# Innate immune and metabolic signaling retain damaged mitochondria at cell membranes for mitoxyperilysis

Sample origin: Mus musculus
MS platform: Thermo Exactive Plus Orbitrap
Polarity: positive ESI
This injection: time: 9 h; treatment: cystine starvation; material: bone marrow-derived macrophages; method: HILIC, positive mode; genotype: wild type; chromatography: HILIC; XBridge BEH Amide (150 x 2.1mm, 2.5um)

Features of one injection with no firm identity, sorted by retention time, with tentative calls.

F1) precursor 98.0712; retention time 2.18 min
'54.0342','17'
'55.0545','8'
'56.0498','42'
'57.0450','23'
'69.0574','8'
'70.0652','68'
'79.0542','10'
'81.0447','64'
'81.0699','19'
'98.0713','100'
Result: Composition C4H8N3+; not identified further. The spectrum may be mixed.
Annotated peaks: 98.0713: precursor; 81.0447: C4H5N2+; 57.0450: C2H5N2+; 56.0498: C3H6N+; 54.0342: C3H4N+

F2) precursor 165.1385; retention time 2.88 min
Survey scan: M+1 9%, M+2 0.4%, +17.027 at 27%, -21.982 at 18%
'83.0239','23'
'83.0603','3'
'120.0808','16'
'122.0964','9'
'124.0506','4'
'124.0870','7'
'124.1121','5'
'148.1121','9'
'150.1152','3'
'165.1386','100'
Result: C10H17N2+; most likely C10H16N2 as [M+H]+. No structure assigned.
Annotated peaks: 165.1386: precursor; 148.1121: C10H14N+; 124.1121: C8H14N+; 122.0964: C8H12N+; 120.0808: C8H10N+; 83.0603: C4H7N2+

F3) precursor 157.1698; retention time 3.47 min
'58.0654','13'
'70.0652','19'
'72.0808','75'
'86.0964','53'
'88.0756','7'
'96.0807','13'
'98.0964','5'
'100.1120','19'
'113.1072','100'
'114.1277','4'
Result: C9H21N2+; most likely C9H20N2 as [M+H]+. No structure assigned. The spectrum may be mixed.
Annotated peaks: 113.1072: C6H13N2+; 100.1120: C6H14N+; 98.0964: C6H12N+; 86.0964: C5H12N+; 72.0808: C4H10N+; 70.0652: C4H8N+; 58.0654: C3H8N+

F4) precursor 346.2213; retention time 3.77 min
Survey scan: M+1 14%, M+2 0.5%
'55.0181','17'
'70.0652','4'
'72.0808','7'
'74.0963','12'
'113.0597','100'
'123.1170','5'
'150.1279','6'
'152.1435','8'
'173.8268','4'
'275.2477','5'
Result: Tentative composition C17H32NO6+.
Annotated peaks: 152.1435: C10H18N+; 150.1279: C10H16N+; 123.1170: C9H15+; 113.0597: C6H9O2+; 74.0963: C4H12N+; 72.0808: C4H10N+; 70.0652: C4H8N+; 55.0181: C3H3O+

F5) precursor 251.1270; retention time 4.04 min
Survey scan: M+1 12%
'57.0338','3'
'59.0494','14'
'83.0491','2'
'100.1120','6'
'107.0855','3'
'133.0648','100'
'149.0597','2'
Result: C14H19O4+; most likely C14H18O4 as [M+H]+. No structure assigned.
Annotated peaks: 133.0648: C9H9O+; 59.0494: C3H7O+

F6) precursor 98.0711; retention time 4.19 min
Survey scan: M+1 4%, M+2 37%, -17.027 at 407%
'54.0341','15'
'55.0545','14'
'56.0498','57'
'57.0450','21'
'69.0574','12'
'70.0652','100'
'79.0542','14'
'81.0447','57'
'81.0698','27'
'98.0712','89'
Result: C4H8N3+; most likely C4H7N3 as [M+H]+. No structure assigned.

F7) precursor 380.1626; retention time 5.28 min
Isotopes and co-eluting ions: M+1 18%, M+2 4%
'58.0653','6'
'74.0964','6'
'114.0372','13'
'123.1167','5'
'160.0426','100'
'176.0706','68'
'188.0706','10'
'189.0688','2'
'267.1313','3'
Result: Ranked ion formulas (unconfirmed): C18H26N3O4S+ 0.88. The first would be C18H25N3O4S as [M+H]+. If C18H26N3O4S+: fragment formulas: 188.0706 C11H10NO2+, 176.0706 C10H10NO2+, 160.0426 C6H10NO2S+, 123.1167 C9H15+, 114.0372 C5H8NS+, 74.0964 C4H12N+, 58.0653 C3H8N+.

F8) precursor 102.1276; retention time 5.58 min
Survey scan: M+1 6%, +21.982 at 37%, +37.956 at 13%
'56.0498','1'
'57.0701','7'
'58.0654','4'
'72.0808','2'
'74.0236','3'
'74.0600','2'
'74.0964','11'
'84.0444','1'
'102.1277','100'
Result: C6H16N+; most likely C6H15N as [M+H]+. No structure assigned. Likely class: Organonitrogen compounds.
Structure candidates for C6H15N [M+H]+, most likely first: Triethylamine, CCN(CC)CC, p=0.46; N,N-dimethylbutylamine, CCCCN(C)C, p=0.10; something else, p=0.44
Annotated peaks: 102.1277: precursor; 74.0964: C4H12N+; 72.0808: C4H10N+; 58.0654: C3H8N+; 57.0701: C4H9+
